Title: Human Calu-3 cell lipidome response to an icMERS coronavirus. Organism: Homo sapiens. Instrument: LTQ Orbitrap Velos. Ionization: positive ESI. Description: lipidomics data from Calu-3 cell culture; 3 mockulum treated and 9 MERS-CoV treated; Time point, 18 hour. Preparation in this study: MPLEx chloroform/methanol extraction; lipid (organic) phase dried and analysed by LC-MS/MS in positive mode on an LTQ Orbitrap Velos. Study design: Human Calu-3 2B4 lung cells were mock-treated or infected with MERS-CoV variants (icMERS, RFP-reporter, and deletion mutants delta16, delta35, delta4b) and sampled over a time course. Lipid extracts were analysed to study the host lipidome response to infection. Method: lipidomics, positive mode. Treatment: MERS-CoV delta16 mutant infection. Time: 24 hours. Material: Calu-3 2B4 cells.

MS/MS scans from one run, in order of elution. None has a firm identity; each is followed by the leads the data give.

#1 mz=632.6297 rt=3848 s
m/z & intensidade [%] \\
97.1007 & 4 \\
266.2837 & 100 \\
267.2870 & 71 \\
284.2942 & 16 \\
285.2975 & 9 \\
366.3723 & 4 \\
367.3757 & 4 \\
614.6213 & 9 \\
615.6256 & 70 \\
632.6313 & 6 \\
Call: Likely formula C42H81NO2 ([M+H]+, ion C42H82NO2+).

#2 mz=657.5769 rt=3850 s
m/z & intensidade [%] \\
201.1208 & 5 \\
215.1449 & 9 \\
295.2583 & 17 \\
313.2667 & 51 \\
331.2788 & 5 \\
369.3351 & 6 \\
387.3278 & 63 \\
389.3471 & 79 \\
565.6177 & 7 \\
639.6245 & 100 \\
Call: Ion formula probably C43H77O4+. Some main peaks are unassigned, so the spectrum may be mixed.

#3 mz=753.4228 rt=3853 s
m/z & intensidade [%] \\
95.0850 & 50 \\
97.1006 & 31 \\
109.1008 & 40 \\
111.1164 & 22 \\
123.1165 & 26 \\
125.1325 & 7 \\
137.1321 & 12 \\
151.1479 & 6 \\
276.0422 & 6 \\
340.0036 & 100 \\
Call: Small ions: 151.1479 C11H19+, 137.1321 C10H17+, 125.1325 C9H17+, 123.1165 C9H15+, 111.1164 C8H15+, 109.1008 C8H13+, 97.1006 C7H13+, 95.0850 C7H11+.

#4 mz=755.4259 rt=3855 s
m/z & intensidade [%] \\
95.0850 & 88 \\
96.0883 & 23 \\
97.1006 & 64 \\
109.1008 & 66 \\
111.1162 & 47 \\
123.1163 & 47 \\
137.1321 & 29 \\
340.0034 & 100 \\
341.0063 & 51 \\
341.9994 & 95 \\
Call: Small ions: 137.1321 C10H17+, 123.1163 C9H15+, 111.1162 C8H15+, 109.1008 C8H13+, 97.1006 C7H13+, 95.0850 C7H11+.

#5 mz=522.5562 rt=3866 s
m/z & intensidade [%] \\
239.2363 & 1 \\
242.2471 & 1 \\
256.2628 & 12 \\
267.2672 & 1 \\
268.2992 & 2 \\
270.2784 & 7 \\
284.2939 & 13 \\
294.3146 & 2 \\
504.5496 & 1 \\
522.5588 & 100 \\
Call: Likely formula C35H71NO ([M+H]+, ion C35H72NO+).
Structure candidates for C35H71NO [M+H]+, most likely first: N-heptadecyloctadecanamide, CCCCCCCCCCCCCCCCCNC(=O)CCCCCCCCCCCCCCCCC, p=23%; CCCCCCCCCCCCCCCCCCCNC(=O)CCCCCCCCCCCCCCC (in silico), p=13%; N-octadecylheptadecanamide, CCCCCCCCCCCCCCCCCCNC(=O)CCCCCCCCCCCCCCCC, p=3%; none of these, p=61%
Assigned peaks: 239.2363: C16H31O+; 242.2471: C15H32NO+; 256.2628: C16H34NO+; 267.2672: C18H35O+; 268.2992: C18H38N+; 270.2784: C17H36NO+; 284.2939: C18H38NO+; 294.3146: C20H40N+; 504.5496: C35H70N+ (loss of H2O); 522.5588: C35H72NO+ (precursor)

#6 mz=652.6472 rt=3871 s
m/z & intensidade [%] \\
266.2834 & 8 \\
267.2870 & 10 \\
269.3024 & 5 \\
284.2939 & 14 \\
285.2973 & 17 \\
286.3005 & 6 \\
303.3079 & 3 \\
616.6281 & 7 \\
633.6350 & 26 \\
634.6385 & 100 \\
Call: Ion formula C42H84NO3+; adduct and structure open. The selected precursor is its M+2 isotope peak.

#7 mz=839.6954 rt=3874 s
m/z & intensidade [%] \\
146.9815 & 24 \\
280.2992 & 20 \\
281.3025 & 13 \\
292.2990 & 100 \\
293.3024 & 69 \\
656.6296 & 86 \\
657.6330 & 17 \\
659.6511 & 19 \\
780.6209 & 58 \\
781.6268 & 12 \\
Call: Tentatively the lipid SM 42:0;O2 (C47H97N2O6P, [M+Na]+).
Assigned peaks: 146.9815: C2H5NaO4P+; 280.2992: C19H38N+; 292.2990: C20H38N+; 780.6209: C44H88NNaO6P+ (loss of C3H9N)

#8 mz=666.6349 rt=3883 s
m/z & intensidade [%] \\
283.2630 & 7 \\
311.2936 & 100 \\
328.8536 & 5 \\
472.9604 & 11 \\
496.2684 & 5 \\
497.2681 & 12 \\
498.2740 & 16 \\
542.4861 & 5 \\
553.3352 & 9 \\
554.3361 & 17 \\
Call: Ion formula probably C42H84NO4+.
Structure candidates for C42H84NO4 [M]+, most likely first: dimethylbis[2-(octadecanoyloxy)ethyl]azanium, CCCCCCCCCCCCCCCCCC(=O)OCC[N+](C)(C)CCOC(=O)CCCCCCCCCCCCCCCCC, p=36%; none of these, p=64%
Assigned peaks: 283.2630: C18H35O2+; 311.2936: C20H39O2+

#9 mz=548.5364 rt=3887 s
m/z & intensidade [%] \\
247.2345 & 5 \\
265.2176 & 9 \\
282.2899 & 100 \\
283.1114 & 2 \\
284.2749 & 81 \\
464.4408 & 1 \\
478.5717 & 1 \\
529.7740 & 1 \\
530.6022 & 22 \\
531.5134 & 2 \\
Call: Ion formula C36H70NO2+; adduct and structure open. This scan alone may not settle the call.

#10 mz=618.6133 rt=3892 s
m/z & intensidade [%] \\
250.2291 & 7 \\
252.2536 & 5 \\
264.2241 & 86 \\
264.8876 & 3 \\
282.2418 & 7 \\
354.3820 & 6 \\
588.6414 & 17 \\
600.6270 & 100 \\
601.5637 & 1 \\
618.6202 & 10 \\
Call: Ion formula C41H80NO2+; adduct and structure open. This scan alone may not settle the call. Some main peaks are unassigned, so the spectrum may be mixed.

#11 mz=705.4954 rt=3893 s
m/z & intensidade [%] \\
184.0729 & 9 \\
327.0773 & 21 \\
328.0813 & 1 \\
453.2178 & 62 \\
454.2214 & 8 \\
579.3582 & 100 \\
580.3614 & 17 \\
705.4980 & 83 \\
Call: Ion formula probably C45H70O4P+. This scan alone may not settle the call.
Structure candidates for C45H69O4P [M+H]+, most likely first: tris(4-nonylphenyl) phosphate, CCCCCCCCCc1ccc(OP(=O)(Oc2ccc(CCCCCCCCC)cc2)Oc2ccc(CCCCCCCCC)cc2)cc1, p=5%; tris(2-nonylphenyl) phosphate, CCCCCCCCCc1ccccc1OP(=O)(Oc1ccccc1CCCCCCCCC)Oc1ccccc1CCCCCCCCC, p=5%; none of these, p=90%
Assigned peaks: 327.0773: C18H16O4P+; 453.2178: C27H34O4P+; 579.3582: C36H52O4P+; 705.4980: C45H70O4P+ (precursor)

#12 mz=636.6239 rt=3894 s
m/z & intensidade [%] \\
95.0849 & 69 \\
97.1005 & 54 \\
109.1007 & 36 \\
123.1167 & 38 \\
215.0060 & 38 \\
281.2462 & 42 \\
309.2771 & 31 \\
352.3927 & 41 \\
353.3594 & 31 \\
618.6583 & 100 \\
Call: Ion formula probably C41H82NO3+.
Assigned peaks: 95.0849: C7H11+; 97.1005: C7H13+; 109.1007: C8H13+; 123.1167: C9H15+; 281.2462: C18H33O2+; 309.2771: C20H37O2+; 352.3927: C24H50N+

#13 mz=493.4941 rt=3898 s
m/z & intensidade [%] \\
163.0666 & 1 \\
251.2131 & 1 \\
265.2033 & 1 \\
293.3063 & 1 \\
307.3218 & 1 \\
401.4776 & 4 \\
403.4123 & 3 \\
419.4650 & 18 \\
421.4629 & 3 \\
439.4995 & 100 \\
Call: Ion formula probably C33H65O2+. This scan alone may not settle the call. Some main peaks are unassigned, so the spectrum may be mixed.

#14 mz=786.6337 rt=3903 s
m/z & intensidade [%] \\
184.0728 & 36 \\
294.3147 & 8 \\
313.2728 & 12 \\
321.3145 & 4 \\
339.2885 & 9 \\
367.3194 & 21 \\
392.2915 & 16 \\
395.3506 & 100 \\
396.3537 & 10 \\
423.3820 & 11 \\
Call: Tentatively the lipid PE O-40:2 (C45H88NO7P, [M+H]+).
Assigned peaks: 184.0728: C5H15NO4P+; 294.3147: C20H40N+; 313.2728: C19H37O3+; 321.3145: C22H41O+; 339.2885: C21H39O3+; 367.3194: C23H43O3+; 392.2915: C20H43NO4P+; 395.3506: C25H47O3+; 423.3820: C27H51O3+

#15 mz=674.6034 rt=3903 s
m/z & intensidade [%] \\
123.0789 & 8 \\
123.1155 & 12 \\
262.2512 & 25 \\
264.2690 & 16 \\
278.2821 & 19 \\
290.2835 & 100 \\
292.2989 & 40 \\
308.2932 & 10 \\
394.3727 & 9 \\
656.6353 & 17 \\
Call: Ion formula probably C43H80NO4+. This scan alone may not settle the call.
Assigned peaks: 123.1155: C9H15+; 262.2512: C18H32N+; 290.2835: C20H36N+; 292.2989: C20H38N+; 308.2932: C20H38NO+

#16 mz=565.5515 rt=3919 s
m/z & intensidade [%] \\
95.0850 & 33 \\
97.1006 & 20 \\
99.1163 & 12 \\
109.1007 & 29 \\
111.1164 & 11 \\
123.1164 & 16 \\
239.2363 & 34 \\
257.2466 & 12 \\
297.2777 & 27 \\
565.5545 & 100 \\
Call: Ion formula probably C37H73O3+. This ion alone may not settle the call.
Assigned peaks: 95.0850: C7H11+; 97.1006: C7H13+; 99.1163: C7H15+; 109.1007: C8H13+; 111.1164: C8H15+; 123.1164: C9H15+; 239.2363: C16H31O+; 257.2466: C16H33O2+; 297.2777: C19H37O2+; 565.5545: C37H73O3+ (precursor)

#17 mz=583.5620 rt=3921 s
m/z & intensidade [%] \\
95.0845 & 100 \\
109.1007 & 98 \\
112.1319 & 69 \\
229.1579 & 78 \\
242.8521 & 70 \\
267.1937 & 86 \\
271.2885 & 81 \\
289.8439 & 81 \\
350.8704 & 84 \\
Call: Ion formula probably C37H75O4+.

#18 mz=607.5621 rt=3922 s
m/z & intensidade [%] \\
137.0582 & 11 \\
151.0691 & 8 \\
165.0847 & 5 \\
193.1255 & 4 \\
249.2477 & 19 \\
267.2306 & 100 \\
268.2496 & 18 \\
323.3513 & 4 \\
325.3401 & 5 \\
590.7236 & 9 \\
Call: Ion formula C39H75O4+; adduct and structure open. This scan alone may not settle the call.
Assigned peaks: 267.2306: C17H31O2+

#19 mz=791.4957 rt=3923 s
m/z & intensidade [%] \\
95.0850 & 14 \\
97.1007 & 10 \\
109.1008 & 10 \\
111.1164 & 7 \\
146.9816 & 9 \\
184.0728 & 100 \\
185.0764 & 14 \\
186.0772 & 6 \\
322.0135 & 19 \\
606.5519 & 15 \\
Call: Small ions: 111.1164 C8H15+, 109.1008 C8H13+, 97.1007 C7H13+, 95.0850 C7H11+.

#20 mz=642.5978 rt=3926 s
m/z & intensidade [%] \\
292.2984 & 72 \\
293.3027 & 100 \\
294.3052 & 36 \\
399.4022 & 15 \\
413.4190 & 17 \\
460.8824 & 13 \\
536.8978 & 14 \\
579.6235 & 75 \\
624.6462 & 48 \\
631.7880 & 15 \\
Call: Ion formula probably C39H80NO5+. This scan alone may not settle the call.

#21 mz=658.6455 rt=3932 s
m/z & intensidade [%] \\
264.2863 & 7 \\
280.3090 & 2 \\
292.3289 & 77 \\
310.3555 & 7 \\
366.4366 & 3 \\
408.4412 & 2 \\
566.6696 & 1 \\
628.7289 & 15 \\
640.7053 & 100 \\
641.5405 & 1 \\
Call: Ion formula C44H84NO2+; adduct and structure open. This scan alone may not settle the call. Some main peaks are unassigned, so the spectrum may be mixed.

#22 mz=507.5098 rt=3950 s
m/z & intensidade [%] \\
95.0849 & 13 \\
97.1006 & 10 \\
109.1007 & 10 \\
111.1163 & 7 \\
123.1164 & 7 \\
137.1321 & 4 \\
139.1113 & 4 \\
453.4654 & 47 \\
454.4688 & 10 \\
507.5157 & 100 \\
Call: Formula candidates: C34H67O2+ 0.88. If C34H67O2+: peaks explained: 453.4654 C30H61O2+, 139.1113 C9H15O+, 137.1321 C10H17+, 123.1164 C9H15+, 111.1163 C8H15+, 109.1007 C8H13+, 97.1006 C7H13+, 95.0849 C7H11+.

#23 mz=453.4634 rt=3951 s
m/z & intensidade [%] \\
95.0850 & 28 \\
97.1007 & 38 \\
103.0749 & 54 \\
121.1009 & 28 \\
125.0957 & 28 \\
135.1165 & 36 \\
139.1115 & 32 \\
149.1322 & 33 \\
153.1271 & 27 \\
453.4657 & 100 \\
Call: Ion formula probably C30H61O2+.
Assigned peaks: 95.0850: C7H11+; 97.1007: C7H13+; 103.0749: C5H11O2+; 121.1009: C9H13+; 125.0957: C8H13O+; 135.1165: C10H15+; 139.1115: C9H15O+; 149.1322: C11H17+; 153.1271: C10H17O+; 453.4657: C30H61O2+ (precursor)

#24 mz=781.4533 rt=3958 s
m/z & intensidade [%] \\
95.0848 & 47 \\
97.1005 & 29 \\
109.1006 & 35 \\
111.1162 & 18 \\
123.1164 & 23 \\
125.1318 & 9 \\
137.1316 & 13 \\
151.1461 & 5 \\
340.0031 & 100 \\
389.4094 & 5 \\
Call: Small ions: 137.1316 C10H17+, 125.1318 C9H17+, 123.1164 C9H15+, 111.1162 C8H15+, 109.1006 C8H13+, 97.1005 C7H13+, 95.0848 C7H11+.

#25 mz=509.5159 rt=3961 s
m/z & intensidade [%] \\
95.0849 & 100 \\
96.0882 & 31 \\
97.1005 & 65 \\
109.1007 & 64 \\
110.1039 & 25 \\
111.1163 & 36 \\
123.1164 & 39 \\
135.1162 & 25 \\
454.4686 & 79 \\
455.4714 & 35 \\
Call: Small ions: 135.1162 C10H15+, 123.1164 C9H15+, 111.1163 C8H15+, 109.1007 C8H13+, 97.1005 C7H13+, 95.0849 C7H11+.

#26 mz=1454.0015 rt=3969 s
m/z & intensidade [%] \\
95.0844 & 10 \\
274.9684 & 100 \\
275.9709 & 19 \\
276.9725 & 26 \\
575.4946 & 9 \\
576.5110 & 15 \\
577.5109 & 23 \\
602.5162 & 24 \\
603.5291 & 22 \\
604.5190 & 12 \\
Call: Ion formula probably C81H147O17P2+. This ion alone may not settle the call.

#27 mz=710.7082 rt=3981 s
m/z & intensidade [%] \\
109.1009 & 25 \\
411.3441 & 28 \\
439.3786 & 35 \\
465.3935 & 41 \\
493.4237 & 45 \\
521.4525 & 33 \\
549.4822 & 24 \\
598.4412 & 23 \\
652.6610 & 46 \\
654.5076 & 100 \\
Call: Small ions: 109.1009 C8H13+.

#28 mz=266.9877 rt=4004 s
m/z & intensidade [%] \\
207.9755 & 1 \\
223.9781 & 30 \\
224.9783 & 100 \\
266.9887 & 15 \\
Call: Reads as inorganic or metal-containing ion.

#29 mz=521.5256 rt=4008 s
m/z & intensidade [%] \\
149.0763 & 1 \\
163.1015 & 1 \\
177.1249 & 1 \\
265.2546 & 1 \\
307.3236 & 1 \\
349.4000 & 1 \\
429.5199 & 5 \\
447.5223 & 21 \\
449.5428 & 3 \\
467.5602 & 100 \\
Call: Reads as inorganic or metal-containing ion. This scan alone may not settle the call.

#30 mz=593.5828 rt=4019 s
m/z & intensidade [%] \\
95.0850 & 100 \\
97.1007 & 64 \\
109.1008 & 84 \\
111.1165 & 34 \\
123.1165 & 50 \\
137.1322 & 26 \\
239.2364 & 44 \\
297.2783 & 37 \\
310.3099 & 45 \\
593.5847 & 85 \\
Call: Ion formula probably C39H77O3+. This scan alone may not settle the call.
Assigned peaks: 95.0850: C7H11+; 97.1007: C7H13+; 109.1008: C8H13+; 111.1165: C8H15+; 123.1165: C9H15+; 137.1322: C10H17+; 239.2364: C16H31O+; 297.2783: C19H37O2+; 593.5847: C39H77O3+ (precursor)

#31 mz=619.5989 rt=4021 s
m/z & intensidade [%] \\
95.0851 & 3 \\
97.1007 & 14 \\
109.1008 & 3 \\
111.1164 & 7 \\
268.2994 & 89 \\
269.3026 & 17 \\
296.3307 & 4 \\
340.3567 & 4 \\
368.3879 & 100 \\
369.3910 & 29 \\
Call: Small ions: 111.1164 C8H15+, 97.1007 C7H13+.

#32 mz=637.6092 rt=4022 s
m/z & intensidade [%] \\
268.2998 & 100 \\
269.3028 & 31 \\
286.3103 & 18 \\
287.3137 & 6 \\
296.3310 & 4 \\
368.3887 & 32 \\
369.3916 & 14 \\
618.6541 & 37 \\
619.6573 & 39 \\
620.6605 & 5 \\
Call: Reads as inorganic or metal-containing ion. This scan alone may not settle the call.

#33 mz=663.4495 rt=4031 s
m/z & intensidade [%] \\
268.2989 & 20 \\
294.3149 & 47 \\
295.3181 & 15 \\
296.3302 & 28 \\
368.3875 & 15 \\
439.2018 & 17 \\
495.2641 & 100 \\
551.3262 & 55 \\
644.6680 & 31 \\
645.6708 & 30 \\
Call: [M+H]+ of C42H63O4P; a weak lead is Tris(2,4-di-tert-butylphenyl)phosphate, CC(C)(C)c1ccc(OP(=O)(Oc2ccc(C(C)(C)C)cc2C(C)(C)C)Oc2ccc(C(C)(C)C)cc2C(C)(C)C)c(C(C)(C)C)c1 or something close to it.

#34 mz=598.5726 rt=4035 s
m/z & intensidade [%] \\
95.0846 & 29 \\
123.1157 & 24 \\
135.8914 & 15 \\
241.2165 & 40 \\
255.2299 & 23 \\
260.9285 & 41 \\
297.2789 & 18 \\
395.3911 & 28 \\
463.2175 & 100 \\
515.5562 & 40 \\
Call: Ion formula probably C37H76NO4+. This scan alone may not settle the call.
